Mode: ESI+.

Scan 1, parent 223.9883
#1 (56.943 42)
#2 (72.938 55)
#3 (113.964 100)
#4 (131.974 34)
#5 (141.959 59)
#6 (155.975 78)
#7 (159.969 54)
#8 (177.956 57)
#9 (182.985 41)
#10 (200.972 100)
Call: Reads as inorganic or metal-containing ion. Confidence 0.80. RT 734 s.

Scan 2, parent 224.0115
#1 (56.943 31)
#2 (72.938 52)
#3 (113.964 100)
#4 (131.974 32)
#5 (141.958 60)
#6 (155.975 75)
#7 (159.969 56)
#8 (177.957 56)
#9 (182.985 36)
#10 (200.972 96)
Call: Reads as inorganic or metal-containing ion. Confidence 0.80. RT 735 s.

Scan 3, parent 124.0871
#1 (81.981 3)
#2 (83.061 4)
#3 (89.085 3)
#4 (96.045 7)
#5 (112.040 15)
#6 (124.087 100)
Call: Ion formula probably C6H10N3+. This scan alone may not settle the call. RT 735 s.

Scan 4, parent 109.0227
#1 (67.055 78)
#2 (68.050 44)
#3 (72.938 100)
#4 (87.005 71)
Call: Reads as inorganic or metal-containing ion. This scan alone may not settle the call. Confidence 0.78. RT 735 s.

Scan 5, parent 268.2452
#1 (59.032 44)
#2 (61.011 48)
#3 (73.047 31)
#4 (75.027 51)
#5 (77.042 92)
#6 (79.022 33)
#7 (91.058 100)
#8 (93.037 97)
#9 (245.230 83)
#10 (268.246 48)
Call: Unknown. RT 736 s.

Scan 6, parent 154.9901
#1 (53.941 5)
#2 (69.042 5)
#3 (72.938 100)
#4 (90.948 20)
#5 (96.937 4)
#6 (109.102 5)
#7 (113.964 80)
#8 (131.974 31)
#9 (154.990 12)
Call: Reads as inorganic or metal-containing ion. Confidence 0.80. RT 736 s.

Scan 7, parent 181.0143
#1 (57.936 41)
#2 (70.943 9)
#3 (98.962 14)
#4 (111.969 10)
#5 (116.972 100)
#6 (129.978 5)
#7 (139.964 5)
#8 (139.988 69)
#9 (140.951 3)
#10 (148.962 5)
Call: Reads as inorganic or metal-containing ion. Confidence 0.80. RT 737 s.

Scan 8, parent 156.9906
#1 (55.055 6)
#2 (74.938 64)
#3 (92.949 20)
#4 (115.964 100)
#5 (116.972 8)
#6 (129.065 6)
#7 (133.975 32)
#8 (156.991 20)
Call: Reads as inorganic or metal-containing ion. Confidence 0.80. RT 737 s.

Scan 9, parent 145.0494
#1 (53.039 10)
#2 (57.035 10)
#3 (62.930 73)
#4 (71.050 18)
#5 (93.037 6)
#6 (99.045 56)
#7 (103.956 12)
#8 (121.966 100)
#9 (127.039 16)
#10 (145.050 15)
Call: Ion formula C6H9O4+; adduct and structure open. Much of the strong signal is not assigned to this ion. RT 737 s.

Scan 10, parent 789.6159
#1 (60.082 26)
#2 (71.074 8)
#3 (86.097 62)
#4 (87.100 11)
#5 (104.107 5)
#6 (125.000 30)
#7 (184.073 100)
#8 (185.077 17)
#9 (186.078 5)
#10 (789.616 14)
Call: By mass alone: 86.097 C5H12N+, 60.082 C3H10N+. RT 737 s.

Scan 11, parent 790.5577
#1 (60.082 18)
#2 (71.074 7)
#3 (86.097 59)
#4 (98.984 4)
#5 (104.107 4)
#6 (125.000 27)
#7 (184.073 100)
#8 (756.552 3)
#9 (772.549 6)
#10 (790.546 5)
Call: Tentatively the lipid PC 34:2;O2 (C42H80NO10P, [M+H]+). Confidence 0.64. RT 738 s.
Peaks:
60.082 C3H10N+
86.097 C5H12N+
98.984 H4O4P+
104.107 C5H14NO+
125.000 C2H6O4P+
184.073 C5H15NO4P+
772.549 C42H79NO9P+ loss of H2O

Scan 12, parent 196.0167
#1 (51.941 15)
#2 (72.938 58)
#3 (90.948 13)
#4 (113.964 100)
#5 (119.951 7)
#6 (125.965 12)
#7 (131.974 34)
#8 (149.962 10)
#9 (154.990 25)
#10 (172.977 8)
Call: Reads as inorganic or metal-containing ion. Confidence 0.80. RT 738 s.

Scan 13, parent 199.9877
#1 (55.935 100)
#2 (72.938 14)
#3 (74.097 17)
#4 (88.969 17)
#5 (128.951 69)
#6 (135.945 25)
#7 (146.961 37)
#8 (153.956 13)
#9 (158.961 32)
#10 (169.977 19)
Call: Reads as inorganic or metal-containing ion. Confidence 0.80. RT 739 s.

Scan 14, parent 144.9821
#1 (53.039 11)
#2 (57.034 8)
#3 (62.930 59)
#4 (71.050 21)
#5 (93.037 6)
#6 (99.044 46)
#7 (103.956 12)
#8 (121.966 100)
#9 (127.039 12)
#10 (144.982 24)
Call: Reads as inorganic or metal-containing ion. This scan alone may not settle the call. Confidence 0.78. RT 739 s.

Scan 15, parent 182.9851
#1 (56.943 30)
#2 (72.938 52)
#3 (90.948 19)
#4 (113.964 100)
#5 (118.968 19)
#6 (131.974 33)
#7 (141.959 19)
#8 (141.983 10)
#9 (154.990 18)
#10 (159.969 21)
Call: Reads as inorganic or metal-containing ion. Confidence 0.80. RT 739 s.

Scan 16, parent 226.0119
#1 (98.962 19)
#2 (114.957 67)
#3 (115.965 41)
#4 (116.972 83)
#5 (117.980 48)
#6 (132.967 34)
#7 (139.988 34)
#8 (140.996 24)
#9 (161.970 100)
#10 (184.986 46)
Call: Reads as inorganic or metal-containing ion. Confidence 0.80. RT 740 s.

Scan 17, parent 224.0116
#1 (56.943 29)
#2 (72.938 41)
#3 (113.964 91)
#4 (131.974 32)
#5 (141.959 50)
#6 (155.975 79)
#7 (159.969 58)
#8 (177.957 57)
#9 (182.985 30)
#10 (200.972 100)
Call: Reads as inorganic or metal-containing ion. Confidence 0.80. RT 740 s.

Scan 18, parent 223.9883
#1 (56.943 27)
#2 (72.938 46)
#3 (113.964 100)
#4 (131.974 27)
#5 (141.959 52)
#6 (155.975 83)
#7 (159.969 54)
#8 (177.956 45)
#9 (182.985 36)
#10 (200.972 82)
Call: Reads as inorganic or metal-containing ion. Confidence 0.80. RT 740 s.

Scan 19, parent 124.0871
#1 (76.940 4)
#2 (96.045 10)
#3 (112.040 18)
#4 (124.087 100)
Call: Ion formula probably C6H10N3+. RT 741 s.

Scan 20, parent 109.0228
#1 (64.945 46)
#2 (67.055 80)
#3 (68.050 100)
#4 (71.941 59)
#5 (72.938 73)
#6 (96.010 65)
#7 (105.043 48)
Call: Reads as inorganic or metal-containing ion. This scan alone may not settle the call. Confidence 0.78. RT 742 s.

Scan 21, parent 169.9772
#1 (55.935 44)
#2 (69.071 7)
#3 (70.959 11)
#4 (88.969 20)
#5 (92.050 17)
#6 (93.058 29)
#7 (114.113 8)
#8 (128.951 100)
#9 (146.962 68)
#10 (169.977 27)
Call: Reads as inorganic or metal-containing ion. Confidence 0.80. RT 742 s.

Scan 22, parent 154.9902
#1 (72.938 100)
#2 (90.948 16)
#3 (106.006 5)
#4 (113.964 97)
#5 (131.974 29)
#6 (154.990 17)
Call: Reads as inorganic or metal-containing ion. Confidence 0.80. RT 743 s.

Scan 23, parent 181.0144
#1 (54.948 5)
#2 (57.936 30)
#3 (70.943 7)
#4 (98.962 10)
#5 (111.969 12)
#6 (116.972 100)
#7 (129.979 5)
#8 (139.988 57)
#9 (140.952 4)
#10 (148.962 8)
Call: Reads as inorganic or metal-containing ion. Confidence 0.80. RT 743 s.

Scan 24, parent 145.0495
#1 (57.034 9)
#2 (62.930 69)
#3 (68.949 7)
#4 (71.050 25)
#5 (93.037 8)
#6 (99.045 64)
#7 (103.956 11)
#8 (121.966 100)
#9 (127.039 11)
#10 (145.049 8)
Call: Ion formula C6H9O4+; adduct and structure open. Much of the strong signal is not assigned to this ion. RT 743 s.

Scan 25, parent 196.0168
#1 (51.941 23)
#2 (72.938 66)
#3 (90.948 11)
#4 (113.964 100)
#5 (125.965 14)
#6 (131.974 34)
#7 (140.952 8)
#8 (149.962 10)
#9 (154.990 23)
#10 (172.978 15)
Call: Reads as inorganic or metal-containing ion. Confidence 0.80. RT 745 s.

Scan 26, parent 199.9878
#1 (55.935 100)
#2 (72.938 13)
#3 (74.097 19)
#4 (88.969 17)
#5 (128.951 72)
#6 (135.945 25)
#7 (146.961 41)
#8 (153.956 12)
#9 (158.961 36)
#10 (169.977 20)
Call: Reads as inorganic or metal-containing ion. Confidence 0.80. RT 745 s.

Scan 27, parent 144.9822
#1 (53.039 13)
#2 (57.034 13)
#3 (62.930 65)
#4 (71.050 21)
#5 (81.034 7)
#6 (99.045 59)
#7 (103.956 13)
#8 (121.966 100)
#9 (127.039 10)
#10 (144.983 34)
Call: Reads as inorganic or metal-containing ion. This scan alone may not settle the call. Confidence 0.78. RT 745 s.

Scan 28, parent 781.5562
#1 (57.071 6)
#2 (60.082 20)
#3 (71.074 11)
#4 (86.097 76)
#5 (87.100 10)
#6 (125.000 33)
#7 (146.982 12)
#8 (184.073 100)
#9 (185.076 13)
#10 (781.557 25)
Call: By mass alone: 86.097 C5H12N+, 60.082 C3H10N+, 57.071 C4H9+. RT 745 s.

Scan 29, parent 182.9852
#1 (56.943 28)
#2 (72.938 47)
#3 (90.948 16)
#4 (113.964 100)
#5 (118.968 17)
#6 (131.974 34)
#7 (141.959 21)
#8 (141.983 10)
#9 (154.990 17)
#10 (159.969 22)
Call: Reads as inorganic or metal-containing ion. Confidence 0.80. RT 746 s.

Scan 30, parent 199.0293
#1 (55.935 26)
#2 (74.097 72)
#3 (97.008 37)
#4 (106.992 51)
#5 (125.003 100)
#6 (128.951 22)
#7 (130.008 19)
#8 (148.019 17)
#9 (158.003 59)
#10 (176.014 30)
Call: Unknown. RT 746 s.

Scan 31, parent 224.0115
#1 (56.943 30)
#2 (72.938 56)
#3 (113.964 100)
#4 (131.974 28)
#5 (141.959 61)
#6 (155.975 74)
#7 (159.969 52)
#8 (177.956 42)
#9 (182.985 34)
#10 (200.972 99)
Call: Reads as inorganic or metal-containing ion. Confidence 0.80. RT 747 s.

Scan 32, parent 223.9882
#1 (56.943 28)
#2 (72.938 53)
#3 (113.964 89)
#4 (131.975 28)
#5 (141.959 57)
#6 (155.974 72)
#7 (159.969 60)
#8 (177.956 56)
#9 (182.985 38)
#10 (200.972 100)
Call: Reads as inorganic or metal-containing ion. Confidence 0.80. RT 747 s.

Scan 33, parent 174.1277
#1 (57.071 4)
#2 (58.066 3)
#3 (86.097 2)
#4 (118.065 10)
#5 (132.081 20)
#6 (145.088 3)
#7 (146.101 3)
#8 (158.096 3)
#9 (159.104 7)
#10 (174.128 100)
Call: [M+H]+ of C12H15N; probably 2,2,4-Trimethyl-1,2-dihydroquinoline, CC1=CC(C)(C)Nc2ccccc21 or a near isomer. Class: Quinolines and derivatives. Confidence 0.83. RT 747 s.
Ranked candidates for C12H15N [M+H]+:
2,2,4-Trimethyl-1,2-dihydroquinoline, CC1=CC(C)(C)Nc2ccccc21 0.44
none of these 0.56
Peaks:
57.071 C4H9+ loss of C8H7N
58.066 C3H8N+ loss of C9H8
86.097 C5H12N+ loss of C7H4
118.065 C8H8N+ loss of C4H8
132.081 C9H10N+ loss of C3H6
159.104 C11H13N+•
174.128 C12H16N+ precursor

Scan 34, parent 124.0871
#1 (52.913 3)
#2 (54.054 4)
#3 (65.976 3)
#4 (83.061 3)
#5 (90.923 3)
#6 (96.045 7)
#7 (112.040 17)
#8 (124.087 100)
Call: Ion formula probably C6H10N3+. RT 748 s.

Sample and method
Species: Mus musculus
Instrument: Q Exactive
Preparation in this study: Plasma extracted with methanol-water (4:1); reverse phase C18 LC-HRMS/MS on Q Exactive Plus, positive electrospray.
Strain: C57Bl/6j
Material: blood plasma
Treatment: control diet
Health: healthy
Method: C18 positive, Q Exactive Plus
Extract: methanol-water (4:1)
Data set: R 01.05 Mice sera fed with prebiotic or antibiotics
MassIVE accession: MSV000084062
